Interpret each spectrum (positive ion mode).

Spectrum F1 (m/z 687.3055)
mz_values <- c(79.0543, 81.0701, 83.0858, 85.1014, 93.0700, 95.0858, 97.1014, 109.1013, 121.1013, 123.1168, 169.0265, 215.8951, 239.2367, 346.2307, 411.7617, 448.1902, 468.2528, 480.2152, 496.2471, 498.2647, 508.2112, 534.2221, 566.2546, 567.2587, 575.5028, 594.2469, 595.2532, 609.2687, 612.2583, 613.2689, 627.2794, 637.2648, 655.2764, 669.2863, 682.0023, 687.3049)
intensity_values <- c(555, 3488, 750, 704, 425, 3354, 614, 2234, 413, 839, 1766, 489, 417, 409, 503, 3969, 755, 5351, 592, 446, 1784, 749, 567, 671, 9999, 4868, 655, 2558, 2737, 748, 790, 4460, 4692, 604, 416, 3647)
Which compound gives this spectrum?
Fragments with one fitting formula: 123.1168 C9H15+, 109.1013 C8H13+, 97.1014 C7H13+, 95.0858 C7H11+, 85.1014 C6H13+, 83.0858 C6H11+, 81.0701 C6H9+, 79.0543 C6H7+. No confident formula. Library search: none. It comes off at 332 s.

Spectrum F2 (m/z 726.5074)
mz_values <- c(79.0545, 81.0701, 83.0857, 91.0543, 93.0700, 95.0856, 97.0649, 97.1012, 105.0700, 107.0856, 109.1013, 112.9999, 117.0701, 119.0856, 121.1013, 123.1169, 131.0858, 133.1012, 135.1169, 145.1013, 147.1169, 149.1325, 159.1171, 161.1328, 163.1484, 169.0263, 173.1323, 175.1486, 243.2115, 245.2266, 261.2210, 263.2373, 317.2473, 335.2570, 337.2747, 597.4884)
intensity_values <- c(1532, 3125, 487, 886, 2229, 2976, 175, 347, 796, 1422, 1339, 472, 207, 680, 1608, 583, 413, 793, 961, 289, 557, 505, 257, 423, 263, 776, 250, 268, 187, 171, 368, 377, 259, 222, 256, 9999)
label <- c("C6H7+", "C6H9+", "C6H11+", "C7H7+", "C7H9+", "C7H11+", NA, NA, "C8H9+", "C8H11+", "C8H13+", "CH6O4P+", NA, "C9H11+", "C9H13+", "C9H15+", "C10H11+", "C10H13+", "C10H15+", NA, "C11H15+", "C11H17+", NA, "C12H17+", NA, "C4H10O5P+", NA, NA, NA, NA, NA, NA, NA, NA, NA, NA)
What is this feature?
Tentatively CCC=CCC=CCC=CCCCCCCCC(=O)OC(COC(=O)CCCCCCCC=CCC=CCCCCC)COP(=O)(O)OC or a related isomer (C40H69O8P, [M+NH4]+). (p = 0.66). It comes off at 327 s.
Structure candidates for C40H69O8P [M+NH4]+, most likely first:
0.66 CCC=CCC=CCC=CCCCCCCCC(=O)OC(COC(=O)CCCCCCCC=CCC=CCCCCC)COP(=O)(O)OC
0.04 CCC=CCC=CCC=CCCCCCCCCCC(=O)OC(COC(=O)CCCCCCCC=CCC=CCCC)COP(=O)(O)OC
0.30 something else

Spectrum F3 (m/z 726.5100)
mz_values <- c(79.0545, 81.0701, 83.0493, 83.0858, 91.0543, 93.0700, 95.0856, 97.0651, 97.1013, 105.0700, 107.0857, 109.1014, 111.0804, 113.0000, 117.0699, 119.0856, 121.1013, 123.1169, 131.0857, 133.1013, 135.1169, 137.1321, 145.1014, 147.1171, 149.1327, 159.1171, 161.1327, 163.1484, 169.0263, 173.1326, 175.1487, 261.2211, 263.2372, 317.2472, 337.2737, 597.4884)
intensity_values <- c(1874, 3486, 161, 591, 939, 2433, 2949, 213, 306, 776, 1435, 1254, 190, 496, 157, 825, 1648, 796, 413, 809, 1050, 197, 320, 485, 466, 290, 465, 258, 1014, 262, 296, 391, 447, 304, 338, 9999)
label <- c("C6H7+", "C6H9+", NA, "C6H11+", "C7H7+", "C7H9+", "C7H11+", NA, NA, "C8H9+", "C8H11+", "C8H13+", NA, "CH6O4P+", NA, "C9H11+", "C9H13+", "C9H15+", "C10H11+", "C10H13+", "C10H15+", NA, NA, "C11H15+", "C11H17+", NA, "C12H17+", NA, "C4H10O5P+", NA, NA, NA, "C18H31O+", NA, NA, NA)
Best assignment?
Tentatively CCC=CCC=CCC=CCCCCCCCC(=O)OC(COC(=O)CCCCCCCC=CCC=CCCCCC)COP(=O)(O)OC or a related isomer (C40H69O8P, [M+NH4]+). (p = 0.66). It comes off at 321 s.
Structure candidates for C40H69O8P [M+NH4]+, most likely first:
0.66 CCC=CCC=CCC=CCCCCCCCC(=O)OC(COC(=O)CCCCCCCC=CCC=CCCCCC)COP(=O)(O)OC
0.04 CCC=CCC=CCC=CCCCCCCCCCC(=O)OC(COC(=O)CCCCCCCC=CCC=CCCC)COP(=O)(O)OC
0.30 something else

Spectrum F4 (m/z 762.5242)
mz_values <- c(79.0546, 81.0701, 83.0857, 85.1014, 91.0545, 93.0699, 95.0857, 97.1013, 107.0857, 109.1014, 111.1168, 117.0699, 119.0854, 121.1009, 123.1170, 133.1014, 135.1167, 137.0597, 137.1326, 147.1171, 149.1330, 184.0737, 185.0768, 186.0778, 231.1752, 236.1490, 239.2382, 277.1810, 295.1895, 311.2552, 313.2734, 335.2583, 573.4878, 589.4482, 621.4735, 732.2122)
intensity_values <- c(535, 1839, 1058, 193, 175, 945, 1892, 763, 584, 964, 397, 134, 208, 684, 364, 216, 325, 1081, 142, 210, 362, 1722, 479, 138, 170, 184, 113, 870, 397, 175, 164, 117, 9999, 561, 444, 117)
label <- c("C6H7+", "C6H9+", "C6H11+", NA, NA, "C7H9+", "C7H11+", "C7H13+", "C8H11+", "C8H13+", NA, NA, NA, "C9H13+", NA, NA, NA, "C8H9O2+", NA, NA, NA, NA, NA, NA, NA, NA, NA, "C17H25O3+", NA, NA, NA, NA, NA, "C36H61O6+", NA, NA)
Identity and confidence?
Ion formula probably C38H78NNaO10P+. This ion alone may not settle the call. (p = 0.70). It comes off at 325 s.

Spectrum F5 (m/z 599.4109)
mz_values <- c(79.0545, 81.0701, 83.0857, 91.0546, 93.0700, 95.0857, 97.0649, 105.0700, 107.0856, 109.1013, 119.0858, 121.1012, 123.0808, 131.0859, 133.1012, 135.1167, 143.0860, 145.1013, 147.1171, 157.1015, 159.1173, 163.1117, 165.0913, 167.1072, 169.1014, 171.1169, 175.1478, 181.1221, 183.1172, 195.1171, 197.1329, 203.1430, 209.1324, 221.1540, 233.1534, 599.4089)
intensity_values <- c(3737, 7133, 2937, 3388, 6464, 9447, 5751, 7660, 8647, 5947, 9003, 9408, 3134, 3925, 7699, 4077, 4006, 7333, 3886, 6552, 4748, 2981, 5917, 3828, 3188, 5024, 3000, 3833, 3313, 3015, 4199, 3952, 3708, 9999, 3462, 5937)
label <- c("C6H7+", "C6H9+", "C6H11+", "C7H7+", "C7H9+", "C7H11+", "C6H9O+", "C8H9+", "C8H11+", "C8H13+", "C9H11+", "C9H13+", "C8H11O+", "C10H11+", "C10H13+", "C10H15+", "C11H11+", "C11H13+", "C11H15+", "C12H13+", "C12H15+", "C11H15O+", "C10H13O2+", "C10H15O2+", "C13H13+", "C13H15+", "C13H19+", "C11H17O2+", "C14H15+", "C15H15+", "C15H17+", "C14H19O+", "C16H17+", "C14H21O2+", "C15H21O2+", "C40H55O4+ precursor")
Annotation?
Ion formula probably C40H55O4+. (p = 0.76). It comes off at 331 s.

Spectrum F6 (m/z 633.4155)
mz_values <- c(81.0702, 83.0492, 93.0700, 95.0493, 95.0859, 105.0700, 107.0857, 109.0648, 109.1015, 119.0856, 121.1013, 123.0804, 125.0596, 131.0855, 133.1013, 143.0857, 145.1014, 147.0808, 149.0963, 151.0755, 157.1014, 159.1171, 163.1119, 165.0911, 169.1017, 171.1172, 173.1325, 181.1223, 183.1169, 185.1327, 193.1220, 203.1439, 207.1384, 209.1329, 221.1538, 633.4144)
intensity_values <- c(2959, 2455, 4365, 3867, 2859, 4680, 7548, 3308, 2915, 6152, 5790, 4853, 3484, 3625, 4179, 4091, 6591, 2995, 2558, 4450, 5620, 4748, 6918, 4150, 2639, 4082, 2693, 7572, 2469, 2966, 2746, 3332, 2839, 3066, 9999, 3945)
label <- c("C6H9+", "C5H7O+", "C7H9+", "C6H7O+", "C7H11+", "C8H9+", "C8H11+", "C7H9O+", "C8H13+", "C9H11+", "C9H13+", "C8H11O+", "C7H9O2+", "C10H11+", "C10H13+", "C11H11+", "C11H13+", "C10H11O+", "C10H13O+", "C9H11O2+", "C12H13+", "C12H15+", "C11H15O+", "C10H13O2+", "C13H13+", "C13H15+", "C13H17+", "C11H17O2+", "C14H15+", "C14H17+", "C12H17O2+", "C14H19O+", "C13H19O2+", "C16H17+", "C14H21O2+", "C40H57O6+ precursor")
What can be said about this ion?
Ion formula probably C40H57O6+. (p = 0.64). It comes off at 320 s.

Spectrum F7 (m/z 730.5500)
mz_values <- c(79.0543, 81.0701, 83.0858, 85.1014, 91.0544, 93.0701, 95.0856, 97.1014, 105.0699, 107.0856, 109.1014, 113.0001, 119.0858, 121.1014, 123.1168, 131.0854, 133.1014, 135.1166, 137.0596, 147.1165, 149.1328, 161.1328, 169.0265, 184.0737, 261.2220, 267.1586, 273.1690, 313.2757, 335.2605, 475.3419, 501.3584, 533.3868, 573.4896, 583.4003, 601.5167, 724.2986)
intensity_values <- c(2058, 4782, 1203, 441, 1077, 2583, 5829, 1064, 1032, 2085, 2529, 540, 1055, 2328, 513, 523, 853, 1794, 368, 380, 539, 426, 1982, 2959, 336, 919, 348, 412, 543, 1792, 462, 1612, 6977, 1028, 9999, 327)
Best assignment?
Fragments with one fitting formula: 149.1328 C11H17+, 135.1166 C10H15+, 133.1014 C10H13+, 131.0854 C10H11+, 123.1168 C9H15+, 121.1014 C9H13+, 119.0858 C9H11+, 109.1014 C8H13+, 107.0856 C8H11+, 105.0699 C8H9+, 97.1014 C7H13+, 95.0856 C7H11+, 93.0701 C7H9+, 91.0544 C7H7+, 83.0858 C6H11+, 81.0701 C6H9+, 79.0543 C6H7+. No confident formula. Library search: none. It comes off at 326 s.

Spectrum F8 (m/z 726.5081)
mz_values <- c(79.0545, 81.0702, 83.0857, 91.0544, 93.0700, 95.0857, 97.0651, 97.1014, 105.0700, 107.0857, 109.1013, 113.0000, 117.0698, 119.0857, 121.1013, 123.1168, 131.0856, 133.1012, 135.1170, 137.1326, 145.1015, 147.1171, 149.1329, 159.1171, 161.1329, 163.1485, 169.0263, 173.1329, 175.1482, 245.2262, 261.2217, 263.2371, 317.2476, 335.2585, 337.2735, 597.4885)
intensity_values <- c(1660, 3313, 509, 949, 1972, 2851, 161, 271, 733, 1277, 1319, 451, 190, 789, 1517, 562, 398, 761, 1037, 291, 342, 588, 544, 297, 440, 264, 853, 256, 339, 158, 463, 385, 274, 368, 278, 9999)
label <- c("C6H7+", "C6H9+", "C6H11+", "C7H7+", "C7H9+", "C7H11+", NA, NA, "C8H9+", "C8H11+", "C8H13+", "CH6O4P+", NA, "C9H11+", "C9H13+", "C9H15+", NA, "C10H13+", "C10H15+", NA, NA, "C11H15+", "C11H17+", NA, "C12H17+", NA, "C4H10O5P+", NA, NA, NA, "C18H29O+", NA, NA, NA, NA, NA)
Identity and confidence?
Tentatively CCC=CCC=CCC=CCCCCCCCC(=O)OC(COC(=O)CCCCCCCC=CCC=CCCCCC)COP(=O)(O)OC or a related isomer (C40H69O8P, [M+NH4]+). (p = 0.66). It comes off at 333 s.
Structure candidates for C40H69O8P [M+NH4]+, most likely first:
0.66 CCC=CCC=CCC=CCCCCCCCC(=O)OC(COC(=O)CCCCCCCC=CCC=CCCCCC)COP(=O)(O)OC
0.04 CCC=CCC=CCC=CCCCCCCCCCC(=O)OC(COC(=O)CCCCCCCC=CCC=CCCC)COP(=O)(O)OC
0.30 something else

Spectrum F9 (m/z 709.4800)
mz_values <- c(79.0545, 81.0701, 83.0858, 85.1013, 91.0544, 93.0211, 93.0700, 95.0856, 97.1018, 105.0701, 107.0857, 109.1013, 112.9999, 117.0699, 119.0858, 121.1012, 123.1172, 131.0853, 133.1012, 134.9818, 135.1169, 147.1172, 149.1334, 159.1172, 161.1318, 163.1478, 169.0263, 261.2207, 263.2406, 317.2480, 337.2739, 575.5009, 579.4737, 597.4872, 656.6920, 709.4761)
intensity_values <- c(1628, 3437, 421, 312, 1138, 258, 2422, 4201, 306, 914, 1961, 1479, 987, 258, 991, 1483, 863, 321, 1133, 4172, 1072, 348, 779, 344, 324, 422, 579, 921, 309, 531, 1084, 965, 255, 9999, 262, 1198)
label <- c("C6H7+", "C6H9+", "C6H11+", NA, "C7H7+", NA, "C7H9+", "C7H11+", NA, "C8H9+", "C8H11+", "C8H13+", NA, NA, "C9H11+", "C9H13+", "C9H15+", NA, "C10H13+", "CH5NaO4P+", "C10H15+", NA, "C11H17+", NA, NA, "C12H19+", NA, "C18H29O+", NA, "C21H33O2+", "C21H37O3+", "C35H68NaO4+", NA, NA, NA, "C38H71NaO8P+ precursor")
Identity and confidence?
The ion is C38H71NaO8P+. (p = 0.94). It comes off at 320 s.

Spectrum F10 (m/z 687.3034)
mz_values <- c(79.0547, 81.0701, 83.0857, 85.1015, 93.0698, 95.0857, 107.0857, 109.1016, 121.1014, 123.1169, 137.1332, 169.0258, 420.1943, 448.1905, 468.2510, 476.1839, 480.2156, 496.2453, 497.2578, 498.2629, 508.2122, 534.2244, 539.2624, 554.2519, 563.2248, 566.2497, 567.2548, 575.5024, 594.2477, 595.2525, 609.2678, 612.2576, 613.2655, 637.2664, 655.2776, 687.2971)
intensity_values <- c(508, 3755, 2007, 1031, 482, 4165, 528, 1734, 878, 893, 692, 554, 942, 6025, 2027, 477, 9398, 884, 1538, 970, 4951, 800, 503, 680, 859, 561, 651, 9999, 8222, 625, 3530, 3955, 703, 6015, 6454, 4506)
label <- c("C6H7+", "C6H9+", "C6H11+", "C6H13+", "C7H9+", "C7H11+", "C8H11+", "C8H13+", "C9H13+", "C9H15+", "C10H17+", NA, NA, "C30H26NO3+", "C26H34N3O5+", NA, NA, "C27H34N3O6+", "C35H33N2O+", NA, "C32H30NO5+", "C29H32N3O7+", "C31H39O8+", NA, NA, "C30H36N3O8+", NA, NA, NA, NA, "C32H39N3O9+•", "C36H38NO8+", "C34H37N4O7+", "C36H37N4O7+", "C36H39N4O8+", "C37H43N4O9+ precursor")
Best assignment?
Ion formula probably C37H43N4O9+. The call may need more than this one scan. (p = 0.55). It comes off at 333 s.

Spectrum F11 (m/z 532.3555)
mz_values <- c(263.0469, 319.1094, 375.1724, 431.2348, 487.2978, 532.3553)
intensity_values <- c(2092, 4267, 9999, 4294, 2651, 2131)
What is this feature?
Precursor loses C2H7N to 487.2978. Candidate ion formulas, none certain: C31H51NO4P+, score 0.37. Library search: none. It comes off at 329 s.

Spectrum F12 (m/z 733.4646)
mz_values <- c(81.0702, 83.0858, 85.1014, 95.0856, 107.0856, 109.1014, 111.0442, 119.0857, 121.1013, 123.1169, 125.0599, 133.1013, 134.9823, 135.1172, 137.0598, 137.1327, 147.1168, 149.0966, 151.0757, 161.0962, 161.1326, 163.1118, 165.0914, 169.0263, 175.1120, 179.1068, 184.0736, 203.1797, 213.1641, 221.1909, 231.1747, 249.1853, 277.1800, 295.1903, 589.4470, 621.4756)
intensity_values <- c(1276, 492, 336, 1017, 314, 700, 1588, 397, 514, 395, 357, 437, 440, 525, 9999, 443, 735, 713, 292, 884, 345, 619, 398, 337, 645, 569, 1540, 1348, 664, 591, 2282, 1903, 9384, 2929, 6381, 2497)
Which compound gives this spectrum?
Fragments with one fitting formula: 149.0966 C10H13O+, 147.1168 C11H15+, 135.1172 C10H15+, 121.1013 C9H13+, 111.0442 C6H7O2+, 109.1014 C8H13+, 95.0856 C7H11+, 81.0702 C6H9+. Candidate ion formulas, none certain: C40H65N2O10+, score 0.23. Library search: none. It comes off at 322 s.

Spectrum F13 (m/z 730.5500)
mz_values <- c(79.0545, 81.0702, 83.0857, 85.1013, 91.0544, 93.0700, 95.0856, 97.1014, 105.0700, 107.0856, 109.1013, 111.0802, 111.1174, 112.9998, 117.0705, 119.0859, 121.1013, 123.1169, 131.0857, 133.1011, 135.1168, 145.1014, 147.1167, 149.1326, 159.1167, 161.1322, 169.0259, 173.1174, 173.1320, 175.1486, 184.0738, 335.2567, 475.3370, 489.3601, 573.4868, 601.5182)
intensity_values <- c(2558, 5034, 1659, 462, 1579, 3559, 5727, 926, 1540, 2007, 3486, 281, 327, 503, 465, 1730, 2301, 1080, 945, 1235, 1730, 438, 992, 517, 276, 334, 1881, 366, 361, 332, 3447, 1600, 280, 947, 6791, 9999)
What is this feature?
Fragments with one fitting formula: 149.1326 C11H17+, 147.1167 C11H15+, 135.1168 C10H15+, 133.1011 C10H13+, 131.0857 C10H11+, 123.1169 C9H15+, 121.1013 C9H13+, 119.0859 C9H11+, 109.1013 C8H13+, 107.0856 C8H11+, 105.0700 C8H9+, 97.1014 C7H13+, 95.0856 C7H11+, 93.0700 C7H9+, 91.0544 C7H7+, 83.0857 C6H11+, 81.0702 C6H9+, 79.0545 C6H7+. Often a marker: 91.0544 (benzyl or tropylium); isomers are possible. Candidate ion formulas, none certain: C40H76NO10+, score 0.34. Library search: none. It comes off at 327 s.

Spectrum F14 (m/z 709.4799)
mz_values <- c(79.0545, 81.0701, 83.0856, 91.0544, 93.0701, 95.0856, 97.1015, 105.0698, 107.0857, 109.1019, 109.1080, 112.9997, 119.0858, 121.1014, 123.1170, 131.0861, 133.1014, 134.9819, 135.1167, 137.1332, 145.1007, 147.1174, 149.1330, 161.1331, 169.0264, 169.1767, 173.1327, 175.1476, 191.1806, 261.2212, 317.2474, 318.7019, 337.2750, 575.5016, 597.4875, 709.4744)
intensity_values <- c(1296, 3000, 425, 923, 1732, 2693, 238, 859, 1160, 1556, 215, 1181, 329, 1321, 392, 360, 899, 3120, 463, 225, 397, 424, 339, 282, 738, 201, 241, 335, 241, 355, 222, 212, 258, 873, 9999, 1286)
label <- c("C6H7+", "C6H9+", "C6H11+", "C7H7+", "C7H9+", "C7H11+", NA, "C8H9+", "C8H11+", "C8H13+", NA, NA, NA, "C9H13+", NA, NA, "C10H13+", "CH5NaO4P+", "C10H15+", NA, NA, "C11H15+", NA, NA, NA, NA, NA, NA, NA, NA, NA, NA, NA, NA, NA, "C38H71NaO8P+ precursor")
Annotation?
Likely formula C38H71O8P ([M+Na]+, ion C38H71NaO8P+). Likely class: Glycerophospholipids. (p = 0.93). It comes off at 325 s.
Structure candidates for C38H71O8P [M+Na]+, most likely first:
0.30 CCCCCC=CCC=CCCCCCCCC(=O)OC(COC(=O)CCCCCCCCCCCCCCC)COP(=O)(O)OC
0.05 CCCCCC=CCC=CCCCCCCCC(=O)OCC(COP(=O)(O)OC)OC(=O)CCCCCCCCCCCCCCC (in silico)
0.04 CCCCCCC=CCC=CCCCCCCCC(=O)OC(COC(=O)CCCCCCCCCCCCCC)COP(=O)(O)OC
0.03 CCCCCC=CCC=CCCCCCCCCCC(=O)OC(COC(=O)CCCCCCCCCCCCC)COP(=O)(O)OC
0.58 something else

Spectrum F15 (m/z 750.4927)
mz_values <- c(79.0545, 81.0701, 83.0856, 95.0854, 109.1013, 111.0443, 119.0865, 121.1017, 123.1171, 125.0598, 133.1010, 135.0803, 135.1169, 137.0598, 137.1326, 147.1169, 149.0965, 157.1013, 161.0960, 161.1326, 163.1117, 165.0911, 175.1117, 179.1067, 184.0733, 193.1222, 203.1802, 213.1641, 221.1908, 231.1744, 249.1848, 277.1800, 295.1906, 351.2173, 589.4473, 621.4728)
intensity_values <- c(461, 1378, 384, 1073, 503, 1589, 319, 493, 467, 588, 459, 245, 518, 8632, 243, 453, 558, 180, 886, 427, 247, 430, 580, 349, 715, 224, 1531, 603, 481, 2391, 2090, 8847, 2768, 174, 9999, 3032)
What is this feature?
Fragments with one fitting formula: 149.0965 C10H13O+, 135.1169 C10H15+, 125.0598 C7H9O2+, 111.0443 C6H7O2+, 109.1013 C8H13+, 95.0854 C7H11+, 81.0701 C6H9+. Candidate ion formulas, none certain: C38H73NO11P+, score 0.36. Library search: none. It comes off at 322 s.

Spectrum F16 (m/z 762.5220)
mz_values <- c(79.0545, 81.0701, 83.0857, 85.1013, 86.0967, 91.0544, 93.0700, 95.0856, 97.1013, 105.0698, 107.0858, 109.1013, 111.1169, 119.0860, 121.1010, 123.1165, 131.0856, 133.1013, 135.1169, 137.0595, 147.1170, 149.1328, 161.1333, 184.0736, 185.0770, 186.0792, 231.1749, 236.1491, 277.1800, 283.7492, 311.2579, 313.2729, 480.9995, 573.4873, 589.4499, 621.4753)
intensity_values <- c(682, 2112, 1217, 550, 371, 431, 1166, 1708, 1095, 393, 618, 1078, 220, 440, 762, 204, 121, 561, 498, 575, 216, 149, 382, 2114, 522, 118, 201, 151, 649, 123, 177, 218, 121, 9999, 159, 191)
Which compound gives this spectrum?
Fragments with one fitting formula: 133.1013 C10H13+, 121.1010 C9H13+, 109.1013 C8H13+, 107.0858 C8H11+, 97.1013 C7H13+, 95.0856 C7H11+, 93.0700 C7H9+, 85.1013 C6H13+, 83.0857 C6H11+, 81.0701 C6H9+, 79.0545 C6H7+. No confident formula. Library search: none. It comes off at 327 s.

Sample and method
Species: Cucumis melo (melon)
Mass spectrometer: Q Exactive
Study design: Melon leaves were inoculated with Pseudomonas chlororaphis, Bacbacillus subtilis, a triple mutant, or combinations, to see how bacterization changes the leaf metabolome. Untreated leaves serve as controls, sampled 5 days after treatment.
Sample: treatment: untreated control; time: 5 days; material: leaves
Dataset: bacterized leaves
Keywords: Leaves changes after bacterization
